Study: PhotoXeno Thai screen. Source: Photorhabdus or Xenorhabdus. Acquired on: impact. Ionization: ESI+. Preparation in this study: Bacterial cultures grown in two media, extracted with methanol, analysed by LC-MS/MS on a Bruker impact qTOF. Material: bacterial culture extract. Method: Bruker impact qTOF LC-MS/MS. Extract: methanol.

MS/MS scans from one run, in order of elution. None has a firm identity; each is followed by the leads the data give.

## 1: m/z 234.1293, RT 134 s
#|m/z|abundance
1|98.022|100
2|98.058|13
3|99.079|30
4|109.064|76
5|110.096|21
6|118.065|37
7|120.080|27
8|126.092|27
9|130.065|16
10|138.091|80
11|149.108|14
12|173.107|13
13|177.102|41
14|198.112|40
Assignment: C10H20NO5+; most likely C10H19NO5 as [M+H]+. No structure assigned. A better scan would help confirm this. (p = 0.90).
Chance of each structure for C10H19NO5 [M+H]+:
- 0.19 CC(O)C(C)(C)C(O)C(=O)NCCC(=O)O
- 0.81 other
Fragment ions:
- 98.022: C4H4NO2+
- 98.058: C5H8NO+
- 99.079: C6H11O+
- 109.064: C7H9O+
- 110.096: C7H12N+
- 118.065: C8H8N+
- 126.092: C7H12NO+
- 130.065: C9H8N+
- 138.091: C8H12NO+ loss of C2H8O4
- 198.112: C10H16NO3+ loss of 2 H2O

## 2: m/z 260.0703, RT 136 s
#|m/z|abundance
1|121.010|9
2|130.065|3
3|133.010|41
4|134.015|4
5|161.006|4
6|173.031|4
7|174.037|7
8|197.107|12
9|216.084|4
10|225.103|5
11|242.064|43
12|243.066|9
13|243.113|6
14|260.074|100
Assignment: Formula candidates: C14H14NO2S+ (62% of fragment height). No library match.

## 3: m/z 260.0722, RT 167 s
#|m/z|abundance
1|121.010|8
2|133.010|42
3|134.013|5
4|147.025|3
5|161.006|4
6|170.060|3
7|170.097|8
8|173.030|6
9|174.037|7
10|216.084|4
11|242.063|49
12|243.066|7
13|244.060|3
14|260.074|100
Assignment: Tentatively O=C(O)c1nc(CC2CC2)sc1-c1ccccc1 (C14H13NO2S, [M+H]+). (p = 0.57).
Chance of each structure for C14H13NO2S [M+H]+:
- 0.57 O=C(O)c1nc(CC2CC2)sc1-c1ccccc1
- 0.08 O=C(O)c1sc(CC2CC2)nc1-c1ccccc1
- 0.07 CC1CC1c1nc(-c2ccccc2)c(C(=O)O)s1
- 0.28 other
Fragment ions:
- 121.010: C7H5S+
- 133.010: C8H5S+
- 147.025: C9H7S+
- 161.006: C9H5OS+ loss of C5H9NO
- 170.060: C11H8NO+ loss of C3H6OS
- 170.097: C12H12N+ loss of C2H2O2S
- 174.037: C10H8NS+ loss of C4H6O2
- 216.084: C13H14NS+ loss of CO2
- 242.063: C14H12NOS+ loss of H2O
- 260.074: C14H14NO2S+ precursor

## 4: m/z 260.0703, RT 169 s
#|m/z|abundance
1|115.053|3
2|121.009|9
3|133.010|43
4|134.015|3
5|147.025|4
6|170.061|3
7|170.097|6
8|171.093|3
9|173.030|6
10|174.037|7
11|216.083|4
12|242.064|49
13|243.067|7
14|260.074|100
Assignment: Tentatively O=C(O)c1nc(CC2CC2)sc1-c1ccccc1 (C14H13NO2S, [M+H]+). A better scan would help confirm this. (p = 0.53).
Chance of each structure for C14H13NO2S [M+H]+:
- 0.53 O=C(O)c1nc(CC2CC2)sc1-c1ccccc1
- 0.07 O=C(O)c1sc(CC2CC2)nc1-c1ccccc1
- 0.06 CC1CC1c1nc(-c2ccccc2)c(C(=O)O)s1
- 0.34 other
Fragment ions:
- 115.053: C9H7+
- 121.009: C7H5S+
- 133.010: C8H5S+
- 147.025: C9H7S+
- 170.097: C12H12N+ loss of C2H2O2S
- 174.037: C10H8NS+ loss of C4H6O2
- 216.083: C13H14NS+ loss of CO2
- 242.064: C14H12NOS+ loss of H2O
- 260.074: C14H14NO2S+ precursor

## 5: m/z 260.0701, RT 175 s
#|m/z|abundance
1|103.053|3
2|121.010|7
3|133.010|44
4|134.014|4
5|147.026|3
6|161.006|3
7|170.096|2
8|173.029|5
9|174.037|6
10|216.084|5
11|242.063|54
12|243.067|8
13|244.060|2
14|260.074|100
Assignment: C14H14NO2S+; most likely C14H13NO2S as [M+H]+. No structure assigned. A better scan would help confirm this. (p = 0.86).
Chance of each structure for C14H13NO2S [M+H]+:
- 0.46 O=C(O)c1nc(CC2CC2)sc1-c1ccccc1
- 0.06 O=C(O)c1sc(CC2CC2)nc1-c1ccccc1
- 0.06 CC1CC1c1nc(-c2ccccc2)c(C(=O)O)s1
- 0.42 other
Fragment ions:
- 103.053: C8H7+
- 121.010: C7H5S+
- 133.010: C8H5S+
- 147.026: C9H7S+
- 161.006: C9H5OS+ loss of C5H9NO
- 170.096: C12H12N+ loss of C2H2O2S
- 174.037: C10H8NS+ loss of C4H6O2
- 216.084: C13H14NS+ loss of CO2
- 242.063: C14H12NOS+ loss of H2O
- 260.074: C14H14NO2S+ precursor

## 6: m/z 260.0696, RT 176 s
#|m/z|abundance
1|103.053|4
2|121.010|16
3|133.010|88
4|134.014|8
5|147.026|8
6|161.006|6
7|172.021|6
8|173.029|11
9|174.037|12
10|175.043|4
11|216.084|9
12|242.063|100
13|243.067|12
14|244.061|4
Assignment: Tentatively O=C(O)c1nc(CC2CC2)sc1-c1ccccc1 (C14H13NO2S, [M+H]+). A better scan would help confirm this. (p = 0.50).
Chance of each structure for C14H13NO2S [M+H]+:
- 0.50 O=C(O)c1nc(CC2CC2)sc1-c1ccccc1
- 0.06 O=C(O)c1sc(CC2CC2)nc1-c1ccccc1
- 0.06 CC1CC1c1nc(-c2ccccc2)c(C(=O)O)s1
- 0.38 other
Fragment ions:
- 103.053: C8H7+
- 121.010: C7H5S+
- 133.010: C8H5S+
- 147.026: C9H7S+
- 161.006: C9H5OS+ loss of C5H9NO
- 172.021: C10H6NS+ loss of C4H8O2
- 174.037: C10H8NS+ loss of C4H6O2
- 216.084: C13H14NS+ loss of CO2
- 242.063: C14H12NOS+ loss of H2O

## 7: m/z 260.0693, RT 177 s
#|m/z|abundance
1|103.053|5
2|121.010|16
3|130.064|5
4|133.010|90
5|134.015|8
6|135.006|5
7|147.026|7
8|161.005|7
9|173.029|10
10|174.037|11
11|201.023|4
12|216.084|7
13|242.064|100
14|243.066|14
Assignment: Tentatively O=C(O)c1nc(CC2CC2)sc1-c1ccccc1 (C14H13NO2S, [M+H]+). (p = 0.58).
Chance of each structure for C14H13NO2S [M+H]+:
- 0.58 O=C(O)c1nc(CC2CC2)sc1-c1ccccc1
- 0.08 O=C(O)c1sc(CC2CC2)nc1-c1ccccc1
- 0.07 CC1CC1c1nc(-c2ccccc2)c(C(=O)O)s1
- 0.27 other
Fragment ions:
- 103.053: C8H7+
- 121.010: C7H5S+
- 130.064: C9H8N+
- 133.010: C8H5S+
- 147.026: C9H7S+
- 161.005: C9H5OS+ loss of C5H9NO
- 174.037: C10H8NS+ loss of C4H6O2
- 216.084: C13H14NS+ loss of CO2
- 242.064: C14H12NOS+ loss of H2O

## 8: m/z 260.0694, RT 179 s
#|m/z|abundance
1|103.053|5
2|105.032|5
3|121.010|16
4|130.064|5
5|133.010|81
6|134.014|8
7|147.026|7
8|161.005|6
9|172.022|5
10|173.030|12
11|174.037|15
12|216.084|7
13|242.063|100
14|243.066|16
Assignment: Tentatively O=C(O)c1nc(CC2CC2)sc1-c1ccccc1 (C14H13NO2S, [M+H]+). (p = 0.58).
Chance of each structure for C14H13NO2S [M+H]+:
- 0.58 O=C(O)c1nc(CC2CC2)sc1-c1ccccc1
- 0.08 O=C(O)c1sc(CC2CC2)nc1-c1ccccc1
- 0.07 CC1CC1c1nc(-c2ccccc2)c(C(=O)O)s1
- 0.27 other
Fragment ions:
- 103.053: C8H7+
- 105.032: C7H5O+
- 121.010: C7H5S+
- 130.064: C9H8N+
- 133.010: C8H5S+
- 147.026: C9H7S+
- 161.005: C9H5OS+ loss of C5H9NO
- 172.022: C10H6NS+ loss of C4H8O2
- 174.037: C10H8NS+ loss of C4H6O2
- 216.084: C13H14NS+ loss of CO2
- 242.063: C14H12NOS+ loss of H2O

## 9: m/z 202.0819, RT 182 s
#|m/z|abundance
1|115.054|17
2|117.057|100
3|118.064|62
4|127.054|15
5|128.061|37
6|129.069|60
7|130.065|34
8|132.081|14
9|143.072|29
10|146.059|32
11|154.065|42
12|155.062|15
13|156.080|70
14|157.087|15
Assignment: C12H12NO2+; most likely C12H11NO2 as [M+H]+. No structure assigned. (p = 0.79).
Fragment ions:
- 115.054: C9H7+ loss of C3H5NO2
- 118.064: C8H8N+ loss of C4H4O2
- 127.054: C10H7+ loss of C2H5NO2
- 129.069: C10H9+ loss of C2H3NO2
- 130.065: C9H8N+ loss of C3H4O2
- 132.081: C9H10N+ loss of C3H2O2
- 146.059: C9H8NO+ loss of C3H4O
- 154.065: C11H8N+ loss of CH4O2
- 156.080: C11H10N+ loss of CH2O2

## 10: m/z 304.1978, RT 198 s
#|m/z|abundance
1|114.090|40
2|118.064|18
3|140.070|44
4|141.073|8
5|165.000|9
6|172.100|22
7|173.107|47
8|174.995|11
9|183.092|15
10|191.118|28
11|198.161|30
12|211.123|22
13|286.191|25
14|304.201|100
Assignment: Formula candidates: C17H26N3O2+ (71% of fragment height). The first would be C17H25N3O2 as [M+H]+. Assuming C17H26N3O2+: fragments: 286.191 C17H24N3O+, 211.123 C14H15N2+, 191.118 C11H15N2O+, 173.107 C11H13N2+, 140.070 C7H10NO2+, 118.064 C8H8N+, 114.090 C6H12NO+. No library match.

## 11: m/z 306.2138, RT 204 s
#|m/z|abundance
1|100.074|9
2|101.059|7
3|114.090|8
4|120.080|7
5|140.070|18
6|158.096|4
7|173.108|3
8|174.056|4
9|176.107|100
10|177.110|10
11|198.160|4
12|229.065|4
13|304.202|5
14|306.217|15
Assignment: Formula candidates: C17H28N3O2+ (74% of fragment height). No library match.

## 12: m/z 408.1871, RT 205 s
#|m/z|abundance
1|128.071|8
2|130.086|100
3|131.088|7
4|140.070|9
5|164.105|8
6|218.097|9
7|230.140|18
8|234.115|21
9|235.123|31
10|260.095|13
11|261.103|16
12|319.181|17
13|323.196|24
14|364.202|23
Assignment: Formula candidates: C23H26N3O4+ (90% of fragment height). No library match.

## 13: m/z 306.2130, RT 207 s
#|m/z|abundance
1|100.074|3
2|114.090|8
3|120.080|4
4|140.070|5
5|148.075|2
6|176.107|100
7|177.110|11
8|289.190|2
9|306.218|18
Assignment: Formula candidates: C17H28N3O2+ (85% of fragment height). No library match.

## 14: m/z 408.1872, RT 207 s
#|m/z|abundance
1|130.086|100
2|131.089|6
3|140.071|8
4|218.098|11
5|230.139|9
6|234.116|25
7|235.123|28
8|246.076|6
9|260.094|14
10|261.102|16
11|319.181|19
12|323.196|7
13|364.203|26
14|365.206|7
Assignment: Formula candidates: C23H26N3O4+ (93% of fragment height). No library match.

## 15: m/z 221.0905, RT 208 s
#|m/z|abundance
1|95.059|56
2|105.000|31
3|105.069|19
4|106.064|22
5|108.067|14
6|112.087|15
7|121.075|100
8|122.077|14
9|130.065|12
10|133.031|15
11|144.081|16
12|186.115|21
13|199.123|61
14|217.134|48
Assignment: Formula: undetermined. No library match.

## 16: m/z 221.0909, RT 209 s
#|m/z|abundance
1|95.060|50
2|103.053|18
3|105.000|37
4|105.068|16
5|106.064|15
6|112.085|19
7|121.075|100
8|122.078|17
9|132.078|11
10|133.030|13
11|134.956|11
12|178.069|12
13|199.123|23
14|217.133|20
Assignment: Ion formula probably C11H13N2O3+. (p = 0.57).
Fragment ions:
- 95.060: C5H7N2+
- 103.053: C8H7+
- 105.068: C8H9+
- 106.064: C7H8N+
- 121.075: C7H9N2+

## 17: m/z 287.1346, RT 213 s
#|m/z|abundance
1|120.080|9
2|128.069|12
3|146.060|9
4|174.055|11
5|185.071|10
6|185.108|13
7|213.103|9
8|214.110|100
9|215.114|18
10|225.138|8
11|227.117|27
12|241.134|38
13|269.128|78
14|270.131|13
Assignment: Formula candidates: C16H19N2O3+ (90% of fragment height). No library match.

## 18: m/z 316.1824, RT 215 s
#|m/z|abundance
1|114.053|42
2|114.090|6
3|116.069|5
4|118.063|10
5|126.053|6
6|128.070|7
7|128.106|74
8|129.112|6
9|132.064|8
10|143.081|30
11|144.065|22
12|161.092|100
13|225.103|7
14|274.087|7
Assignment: Ion formula probably C14H26N3O5+. A better scan would help confirm this. (p = 0.67).
Chance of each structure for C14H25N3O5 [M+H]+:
- 0.08 Thr-Val-Pro, CC(C)C(NC(=O)C(N)C(C)O)C(=O)N1CCCC1C(=O)O
- 0.05 Ser-Ile-Pro, CCC(C)C(NC(=O)C(N)CO)C(=O)N1CCCC1C(=O)O
- 0.03 Ser-Leu-Pro, CC(C)CC(NC(=O)C(N)CO)C(=O)N1CCCC1C(=O)O
- 0.84 other
Fragment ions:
- 114.053: C5H8NO2+
- 114.090: C6H12NO+
- 116.069: C5H10NO2+
- 118.063: C8H8N+
- 126.053: C6H8NO2+
- 128.070: C6H10NO2+
- 128.106: C7H14NO+
- 132.064: C5H10NO3+
- 143.081: C6H11N2O2+
- 161.092: C6H13N2O3+

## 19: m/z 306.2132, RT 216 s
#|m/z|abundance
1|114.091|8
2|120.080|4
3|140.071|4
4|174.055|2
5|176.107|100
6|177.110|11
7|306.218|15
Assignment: Formula candidates: C17H28N3O2+ (82% of fragment height). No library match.

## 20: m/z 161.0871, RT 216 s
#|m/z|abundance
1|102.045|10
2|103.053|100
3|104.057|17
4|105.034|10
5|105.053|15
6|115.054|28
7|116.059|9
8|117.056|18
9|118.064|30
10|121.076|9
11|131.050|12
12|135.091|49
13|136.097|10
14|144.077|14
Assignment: Formula: undetermined. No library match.

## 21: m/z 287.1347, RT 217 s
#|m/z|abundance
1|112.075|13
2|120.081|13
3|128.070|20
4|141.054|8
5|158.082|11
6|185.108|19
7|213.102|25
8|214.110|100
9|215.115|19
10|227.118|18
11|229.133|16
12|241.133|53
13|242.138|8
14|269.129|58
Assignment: Formula candidates: C16H19N2O3+ (97% of fragment height). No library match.

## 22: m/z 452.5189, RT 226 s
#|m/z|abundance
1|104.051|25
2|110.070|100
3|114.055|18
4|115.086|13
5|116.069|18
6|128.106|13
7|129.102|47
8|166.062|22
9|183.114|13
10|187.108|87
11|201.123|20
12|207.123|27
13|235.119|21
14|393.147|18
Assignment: By mass alone: 116.069 C5H10NO2+, 115.086 C5H11N2O+, 114.055 C5H8NO2+. Formula: undetermined. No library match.

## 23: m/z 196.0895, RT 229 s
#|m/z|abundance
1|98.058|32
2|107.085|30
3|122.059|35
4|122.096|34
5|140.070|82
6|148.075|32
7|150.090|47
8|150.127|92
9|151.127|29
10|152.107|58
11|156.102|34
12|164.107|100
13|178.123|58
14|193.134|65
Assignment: Formula: undetermined. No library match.

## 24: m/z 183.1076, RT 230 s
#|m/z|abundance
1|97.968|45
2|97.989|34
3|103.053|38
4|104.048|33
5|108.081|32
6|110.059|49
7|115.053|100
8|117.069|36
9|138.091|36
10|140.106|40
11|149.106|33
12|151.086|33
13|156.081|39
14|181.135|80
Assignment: By mass alone: 108.081 C7H10N+. Formula: undetermined. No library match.

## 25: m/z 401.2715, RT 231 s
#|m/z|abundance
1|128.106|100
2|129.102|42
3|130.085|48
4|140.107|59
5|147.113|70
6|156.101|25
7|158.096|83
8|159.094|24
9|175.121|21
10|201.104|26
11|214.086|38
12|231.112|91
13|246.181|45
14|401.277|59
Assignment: C19H37N4O5+; most likely C19H36N4O5 as [M+H]+. No structure assigned. Likely class: Polypeptides. A better scan would help confirm this. (p = 0.86).
Fragment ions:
- 128.106: C7H14NO+
- 129.102: C6H13N2O+
- 130.085: C6H12NO2+
- 140.107: C8H14NO+
- 147.113: C6H15N2O2+
- 156.101: C8H14NO2+
- 158.096: C11H12N+
- 175.121: C11H15N2+
- 214.086: C13H12NO2+
- 401.277: C19H37N4O5+ precursor

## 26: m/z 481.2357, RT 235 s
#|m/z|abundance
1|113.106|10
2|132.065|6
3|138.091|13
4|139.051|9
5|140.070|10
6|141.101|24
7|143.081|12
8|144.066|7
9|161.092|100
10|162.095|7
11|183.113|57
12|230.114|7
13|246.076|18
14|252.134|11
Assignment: By mass alone: 132.065 C5H10NO3+, 113.106 C6H13N2+. Formula: undetermined. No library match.

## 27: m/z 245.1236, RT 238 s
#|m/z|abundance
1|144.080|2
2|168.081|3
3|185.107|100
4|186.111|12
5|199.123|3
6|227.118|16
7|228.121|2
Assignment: Ion formula probably C9H17N4O4+. Possibly formed in the source. Some main peaks are unassigned, so the spectrum may be mixed.

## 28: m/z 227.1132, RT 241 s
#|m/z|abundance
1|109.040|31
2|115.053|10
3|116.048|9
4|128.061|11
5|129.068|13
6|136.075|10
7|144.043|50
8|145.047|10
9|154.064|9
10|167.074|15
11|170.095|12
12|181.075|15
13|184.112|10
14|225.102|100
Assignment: Formula: undetermined. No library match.

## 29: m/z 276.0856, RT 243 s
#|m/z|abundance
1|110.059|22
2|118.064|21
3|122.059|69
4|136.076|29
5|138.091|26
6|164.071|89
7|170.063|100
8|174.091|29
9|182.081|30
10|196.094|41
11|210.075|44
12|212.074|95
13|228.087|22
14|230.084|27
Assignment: Formula candidates: C11H18NO5S+ (93% of fragment height). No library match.
